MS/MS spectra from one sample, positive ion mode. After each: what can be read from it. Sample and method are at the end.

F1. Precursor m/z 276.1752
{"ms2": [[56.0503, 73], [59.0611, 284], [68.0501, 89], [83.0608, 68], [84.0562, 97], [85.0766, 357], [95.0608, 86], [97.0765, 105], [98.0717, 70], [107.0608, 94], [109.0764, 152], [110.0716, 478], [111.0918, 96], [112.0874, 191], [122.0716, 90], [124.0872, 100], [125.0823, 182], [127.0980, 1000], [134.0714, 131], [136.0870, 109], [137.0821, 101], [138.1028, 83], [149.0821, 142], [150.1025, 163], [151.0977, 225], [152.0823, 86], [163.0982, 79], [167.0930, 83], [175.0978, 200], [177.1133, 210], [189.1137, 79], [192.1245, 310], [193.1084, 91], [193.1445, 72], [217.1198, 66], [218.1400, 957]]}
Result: Small ions: 111.0918 C6H11N2+, 97.0765 C5H9N2+, 85.0766 C4H9N2+, 83.0608 C4H7N2+, 68.0501 C4H6N+, 59.0611 C2H7N2+, 56.0503 C3H6N+. No formula scored well. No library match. tR 12.0 min.

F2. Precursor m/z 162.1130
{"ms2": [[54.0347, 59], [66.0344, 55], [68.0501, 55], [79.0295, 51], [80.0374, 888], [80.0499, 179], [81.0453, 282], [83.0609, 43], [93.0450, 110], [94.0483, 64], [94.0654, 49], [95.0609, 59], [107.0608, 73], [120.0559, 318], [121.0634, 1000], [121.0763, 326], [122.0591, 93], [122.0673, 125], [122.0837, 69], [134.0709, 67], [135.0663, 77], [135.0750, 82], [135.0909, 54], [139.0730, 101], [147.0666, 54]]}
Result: Composition C7H16NO3+; not identified further. This scan alone may not settle the call. Some main peaks are unassigned, so the spectrum may be mixed. tR 12.0 min.

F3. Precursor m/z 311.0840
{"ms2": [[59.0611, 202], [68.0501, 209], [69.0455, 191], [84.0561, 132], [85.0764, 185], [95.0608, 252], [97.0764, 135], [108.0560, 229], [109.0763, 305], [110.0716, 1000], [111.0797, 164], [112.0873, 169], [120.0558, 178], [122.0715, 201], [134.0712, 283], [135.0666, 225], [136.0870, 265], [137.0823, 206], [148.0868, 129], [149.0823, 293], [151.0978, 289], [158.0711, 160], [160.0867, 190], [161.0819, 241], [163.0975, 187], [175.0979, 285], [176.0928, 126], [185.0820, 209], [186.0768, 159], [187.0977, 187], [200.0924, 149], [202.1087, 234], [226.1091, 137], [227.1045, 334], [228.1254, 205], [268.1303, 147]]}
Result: Small ions: 109.0763 C6H9N2+, 97.0764 C5H9N2+, 95.0608 C5H7N2+, 85.0764 C4H9N2+, 69.0455 C3H5N2+, 68.0501 C4H6N+, 59.0611 C2H7N2+. No formula scored well. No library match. tR 12.0 min.

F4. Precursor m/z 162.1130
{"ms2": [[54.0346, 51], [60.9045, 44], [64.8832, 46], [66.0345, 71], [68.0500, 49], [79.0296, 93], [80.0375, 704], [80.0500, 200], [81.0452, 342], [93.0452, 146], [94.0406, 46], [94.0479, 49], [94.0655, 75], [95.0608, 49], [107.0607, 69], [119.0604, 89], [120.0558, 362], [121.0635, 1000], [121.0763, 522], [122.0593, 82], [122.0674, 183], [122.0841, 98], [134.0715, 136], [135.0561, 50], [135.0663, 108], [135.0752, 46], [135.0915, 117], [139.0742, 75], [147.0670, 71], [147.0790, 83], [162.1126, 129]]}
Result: Composition C7H16NO3+; not identified further. This scan alone may not settle the call. Some main peaks are unassigned, so the spectrum may be mixed. tR 12.0 min.

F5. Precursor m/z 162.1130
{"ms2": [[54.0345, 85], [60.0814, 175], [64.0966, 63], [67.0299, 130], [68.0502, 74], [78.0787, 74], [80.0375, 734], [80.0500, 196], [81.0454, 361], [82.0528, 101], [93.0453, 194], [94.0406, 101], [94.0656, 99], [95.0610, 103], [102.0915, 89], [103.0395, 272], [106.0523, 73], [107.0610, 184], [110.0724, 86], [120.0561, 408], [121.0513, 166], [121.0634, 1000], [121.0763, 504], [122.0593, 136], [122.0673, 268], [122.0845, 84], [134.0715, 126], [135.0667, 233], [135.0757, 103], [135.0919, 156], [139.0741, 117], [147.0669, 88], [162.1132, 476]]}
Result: Composition C7H16NO3+; not identified further. This scan alone may not settle the call. Some main peaks are unassigned, so the spectrum may be mixed. tR 12.0 min.

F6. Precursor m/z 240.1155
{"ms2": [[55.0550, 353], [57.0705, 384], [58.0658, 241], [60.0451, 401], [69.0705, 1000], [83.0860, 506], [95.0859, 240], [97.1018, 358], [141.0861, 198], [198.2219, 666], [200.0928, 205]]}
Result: Tentative composition C13H19ClNO+. Confidence 0.60. tR 12.0 min.
Assigned peaks: 55.0550 = C4H7+; 57.0705 = C4H9+; 58.0658 = C3H8N+; 60.0451 = C2H6NO+; 69.0705 = C5H9+; 83.0860 = C6H11+; 95.0859 = C7H11+; 97.1018 = C7H13+

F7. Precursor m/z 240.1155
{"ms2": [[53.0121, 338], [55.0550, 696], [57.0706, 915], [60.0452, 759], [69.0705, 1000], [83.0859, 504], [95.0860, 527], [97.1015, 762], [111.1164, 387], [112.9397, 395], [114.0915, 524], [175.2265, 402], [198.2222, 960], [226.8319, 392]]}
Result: Likely formula C13H18ClNO ([M+H]+, ion C13H19ClNO+). This scan alone may not settle the call. Confidence 0.74. tR 12.0 min.
Assigned peaks: 55.0550 = C4H7+; 57.0706 = C4H9+; 60.0452 = C2H6NO+; 69.0705 = C5H9+; 83.0859 = C6H11+; 95.0860 = C7H11+; 97.1015 = C7H13+; 111.1164 = C8H15+; 114.0915 = C6H12NO+

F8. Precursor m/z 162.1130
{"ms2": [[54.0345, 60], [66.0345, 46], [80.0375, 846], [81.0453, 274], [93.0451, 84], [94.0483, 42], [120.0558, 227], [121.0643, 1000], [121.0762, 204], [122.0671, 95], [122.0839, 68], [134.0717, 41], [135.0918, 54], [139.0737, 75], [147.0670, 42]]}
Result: Composition C7H16NO3+; not identified further. This scan alone may not settle the call. Some main peaks are unassigned, so the spectrum may be mixed. tR 12.0 min.

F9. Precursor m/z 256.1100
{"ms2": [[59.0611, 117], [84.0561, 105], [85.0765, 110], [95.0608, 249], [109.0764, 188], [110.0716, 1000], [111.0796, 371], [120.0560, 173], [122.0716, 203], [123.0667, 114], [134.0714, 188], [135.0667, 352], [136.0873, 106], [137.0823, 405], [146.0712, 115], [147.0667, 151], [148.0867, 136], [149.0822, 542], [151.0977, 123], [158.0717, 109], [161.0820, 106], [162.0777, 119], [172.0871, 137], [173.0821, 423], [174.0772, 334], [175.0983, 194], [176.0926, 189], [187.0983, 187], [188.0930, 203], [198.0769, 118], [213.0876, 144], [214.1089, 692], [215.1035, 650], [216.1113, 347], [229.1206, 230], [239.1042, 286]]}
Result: Reads as magnesium adduct ion (MgC18H16+). Confidence 0.51. tR 12.0 min.

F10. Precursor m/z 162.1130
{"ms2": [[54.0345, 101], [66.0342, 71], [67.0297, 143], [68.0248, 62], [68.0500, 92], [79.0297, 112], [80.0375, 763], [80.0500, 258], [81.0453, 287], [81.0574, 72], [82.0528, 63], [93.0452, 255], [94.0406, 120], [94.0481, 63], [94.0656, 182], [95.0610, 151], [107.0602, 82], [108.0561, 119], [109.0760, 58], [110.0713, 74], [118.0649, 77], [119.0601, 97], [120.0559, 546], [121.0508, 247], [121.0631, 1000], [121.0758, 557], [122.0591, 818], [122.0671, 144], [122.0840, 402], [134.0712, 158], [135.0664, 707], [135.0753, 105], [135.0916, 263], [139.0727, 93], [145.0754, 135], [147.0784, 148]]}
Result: Composition C7H16NO3+; not identified further. This scan alone may not settle the call. Some main peaks are unassigned, so the spectrum may be mixed. tR 12.0 min.

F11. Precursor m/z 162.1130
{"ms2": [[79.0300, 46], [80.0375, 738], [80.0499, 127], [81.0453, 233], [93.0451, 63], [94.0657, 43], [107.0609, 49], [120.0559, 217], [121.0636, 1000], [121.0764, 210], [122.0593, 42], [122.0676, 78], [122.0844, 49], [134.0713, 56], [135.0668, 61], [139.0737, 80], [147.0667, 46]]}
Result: Composition C7H16NO3+; not identified further. This scan alone may not settle the call. Some main peaks are unassigned, so the spectrum may be mixed. tR 12.0 min.

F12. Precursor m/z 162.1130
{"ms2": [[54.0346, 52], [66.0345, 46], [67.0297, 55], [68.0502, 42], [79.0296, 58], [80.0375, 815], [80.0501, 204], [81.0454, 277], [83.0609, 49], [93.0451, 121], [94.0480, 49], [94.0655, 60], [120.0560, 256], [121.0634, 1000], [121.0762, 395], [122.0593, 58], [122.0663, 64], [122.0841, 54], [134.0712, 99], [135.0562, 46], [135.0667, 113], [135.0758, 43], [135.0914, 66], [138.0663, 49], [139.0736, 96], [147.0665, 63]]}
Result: Composition C7H16NO3+; not identified further. This scan alone may not settle the call. Some main peaks are unassigned, so the spectrum may be mixed. tR 12.0 min.

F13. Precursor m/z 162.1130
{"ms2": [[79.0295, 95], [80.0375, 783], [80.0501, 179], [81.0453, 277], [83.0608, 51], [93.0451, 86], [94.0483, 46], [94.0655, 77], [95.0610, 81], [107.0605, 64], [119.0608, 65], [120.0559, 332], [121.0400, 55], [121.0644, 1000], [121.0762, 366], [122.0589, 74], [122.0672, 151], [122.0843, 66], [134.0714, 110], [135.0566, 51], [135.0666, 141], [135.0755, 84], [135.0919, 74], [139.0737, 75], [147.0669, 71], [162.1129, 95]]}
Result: Composition C7H16NO3+; not identified further. This scan alone may not settle the call. Some main peaks are unassigned, so the spectrum may be mixed. tR 12.0 min.

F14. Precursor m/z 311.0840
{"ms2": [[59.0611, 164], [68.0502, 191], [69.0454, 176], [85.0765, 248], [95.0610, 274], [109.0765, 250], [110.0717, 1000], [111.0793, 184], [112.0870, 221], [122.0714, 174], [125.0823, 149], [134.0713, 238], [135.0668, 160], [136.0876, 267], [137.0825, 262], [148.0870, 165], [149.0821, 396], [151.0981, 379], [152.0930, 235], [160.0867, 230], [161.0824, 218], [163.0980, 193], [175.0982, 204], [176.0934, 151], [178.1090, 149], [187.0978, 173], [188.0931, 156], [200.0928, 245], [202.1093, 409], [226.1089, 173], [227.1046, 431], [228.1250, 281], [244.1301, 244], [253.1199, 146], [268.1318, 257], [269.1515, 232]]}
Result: Small ions: 109.0765 C6H9N2+, 95.0610 C5H7N2+, 85.0765 C4H9N2+, 69.0454 C3H5N2+, 68.0502 C4H6N+, 59.0611 C2H7N2+. No formula scored well. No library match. tR 12.0 min.

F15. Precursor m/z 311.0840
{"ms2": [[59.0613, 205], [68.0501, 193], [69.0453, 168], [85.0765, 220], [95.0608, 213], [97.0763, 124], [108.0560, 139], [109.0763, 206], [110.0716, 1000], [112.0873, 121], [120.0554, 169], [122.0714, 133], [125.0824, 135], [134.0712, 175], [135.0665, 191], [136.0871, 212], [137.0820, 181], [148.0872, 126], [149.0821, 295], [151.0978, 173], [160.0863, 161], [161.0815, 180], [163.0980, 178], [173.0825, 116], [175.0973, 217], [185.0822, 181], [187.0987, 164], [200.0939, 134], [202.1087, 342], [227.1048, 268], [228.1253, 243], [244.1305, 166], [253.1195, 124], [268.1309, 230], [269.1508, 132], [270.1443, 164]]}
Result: Small ions: 109.0763 C6H9N2+, 97.0763 C5H9N2+, 95.0608 C5H7N2+, 85.0765 C4H9N2+, 69.0453 C3H5N2+, 68.0501 C4H6N+, 59.0613 C2H7N2+. No formula scored well. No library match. tR 12.0 min.

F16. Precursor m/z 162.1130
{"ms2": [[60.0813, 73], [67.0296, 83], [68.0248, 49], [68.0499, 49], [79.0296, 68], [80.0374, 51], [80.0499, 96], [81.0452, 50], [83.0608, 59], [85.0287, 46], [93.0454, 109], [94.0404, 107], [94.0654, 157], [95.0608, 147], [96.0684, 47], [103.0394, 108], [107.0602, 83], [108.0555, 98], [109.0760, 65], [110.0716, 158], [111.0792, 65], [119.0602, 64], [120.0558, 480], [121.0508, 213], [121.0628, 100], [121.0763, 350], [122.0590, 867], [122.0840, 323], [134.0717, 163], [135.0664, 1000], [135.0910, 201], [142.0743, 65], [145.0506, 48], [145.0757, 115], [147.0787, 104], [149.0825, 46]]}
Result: Composition C7H16NO3+; not identified further. This scan alone may not settle the call. tR 12.0 min.

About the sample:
Source given for the study: chemicals
MS platform: Q Exactive Plus
Material: phenylacetyl L-glutamine
Setting: Bench surface
Time: 10080 min
Dose: 100 uM
Data set: Swabbing Project Massive Documents data
Tags: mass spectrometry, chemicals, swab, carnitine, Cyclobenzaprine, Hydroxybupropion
